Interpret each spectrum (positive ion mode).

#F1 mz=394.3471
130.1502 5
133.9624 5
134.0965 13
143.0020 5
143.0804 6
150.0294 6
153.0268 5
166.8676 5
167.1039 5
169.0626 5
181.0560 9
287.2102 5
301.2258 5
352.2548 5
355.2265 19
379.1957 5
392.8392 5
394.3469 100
Unassigned. RT 171 s.

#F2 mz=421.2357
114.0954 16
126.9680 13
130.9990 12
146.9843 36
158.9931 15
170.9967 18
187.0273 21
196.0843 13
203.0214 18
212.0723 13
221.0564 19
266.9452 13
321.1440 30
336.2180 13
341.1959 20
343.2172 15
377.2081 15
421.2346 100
Tentative composition C18H39NaO7P+. This scan alone may not settle the call. RT 151 s.

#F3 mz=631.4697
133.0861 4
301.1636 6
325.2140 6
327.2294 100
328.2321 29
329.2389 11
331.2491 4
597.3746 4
Tentative composition C40H64NaO4+. This scan alone may not settle the call. RT 886 s.

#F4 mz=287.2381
121.0978 18
123.1168 19 C9H15+
131.0868 24 C10H11+
133.1019 24 C10H13+
135.0785 24
137.1370 22
144.0905 18
147.1353 19
157.1028 20 C12H13+
161.0966 24 C11H13O+
163.1135 32 C11H15O+
171.1187 22 C13H15+
173.1327 22 C13H17+
201.1329 19
213.1653 29 C16H21+ loss of C4H10O
217.8902 26
285.2209 83
287.2367 100 C20H31O+ precursor
Tentative composition C20H31O+. RT 1136 s.

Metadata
Species: Homo sapiens
Mass spectrometer: maXis
Study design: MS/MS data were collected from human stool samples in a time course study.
Run details: method: maXis instrument, MS/MS; material: stool
Dataset: Human Stool Study from Human Stool
Repository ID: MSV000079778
